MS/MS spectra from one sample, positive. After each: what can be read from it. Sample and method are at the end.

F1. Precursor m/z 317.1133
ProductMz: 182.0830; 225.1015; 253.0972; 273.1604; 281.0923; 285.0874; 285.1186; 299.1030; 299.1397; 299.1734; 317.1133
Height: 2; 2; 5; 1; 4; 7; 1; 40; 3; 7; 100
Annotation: Likely formula C16H16N2O5 ([M+H]+, ion C16H17N2O5+). tR 4.0 min.
Annotated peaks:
m/z 317.1133 C16H17N2O5+ precursor
m/z 299.1030 C16H15N2O4+ loss of H2O
m/z 285.0874 C15H13N2O4+ loss of CH4O
m/z 281.0923 C16H13N2O3+ loss of 2 H2O
m/z 253.0972 C15H13N2O2+ loss of CH2O2 + H2O
m/z 225.1015 C14H13N2O+ loss of C2H4O4

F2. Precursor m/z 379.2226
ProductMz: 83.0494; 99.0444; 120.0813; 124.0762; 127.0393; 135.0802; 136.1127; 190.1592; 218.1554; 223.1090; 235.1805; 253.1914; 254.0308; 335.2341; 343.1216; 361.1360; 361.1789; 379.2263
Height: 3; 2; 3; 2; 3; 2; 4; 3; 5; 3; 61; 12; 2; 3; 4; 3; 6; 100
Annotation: Ranked ion formulas (unconfirmed): C20H31N2O5+ (score 0.63, explains 63%). If right, neutral C20H30N2O5, [M+H]+. Under C20H31N2O5+: fragment formulas: 335.2341 C19H31N2O3+, 253.1914 C14H25N2O2+, 235.1805 C14H23N2O+, 190.1592 C13H20N+, 136.1127 C9H14N+, 127.0393 C6H7O3+, 120.0813 C8H10N+, 83.0494 C5H7O+. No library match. tR 3.9 min.

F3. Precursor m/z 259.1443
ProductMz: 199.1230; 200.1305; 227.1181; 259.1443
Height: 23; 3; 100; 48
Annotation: Likely formula C15H18N2O2 ([M+H]+, ion C15H19N2O2+). tR 4.2 min.
Annotated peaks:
m/z 259.1443 C15H19N2O2+ precursor
m/z 227.1181 C14H15N2O+ loss of CH4O
m/z 199.1230 C13H15N2+ loss of C2H4O2

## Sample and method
Source given for the study: environmental samples
Acquired on: Q Exactive
Study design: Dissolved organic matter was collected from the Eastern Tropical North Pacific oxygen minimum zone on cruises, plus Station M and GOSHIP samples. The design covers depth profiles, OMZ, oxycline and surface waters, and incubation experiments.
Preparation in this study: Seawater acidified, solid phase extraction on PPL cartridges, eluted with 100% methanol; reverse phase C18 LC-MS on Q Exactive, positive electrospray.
Run details: setting: oxycline; method: C18 reverse phase, Q Exactive, positive ESI; extract: solid phase extraction (PPL), methanol; material: dissolved organic matter from seawater (PPL extract)
Data set: Lab ETNP 2017 and 2018
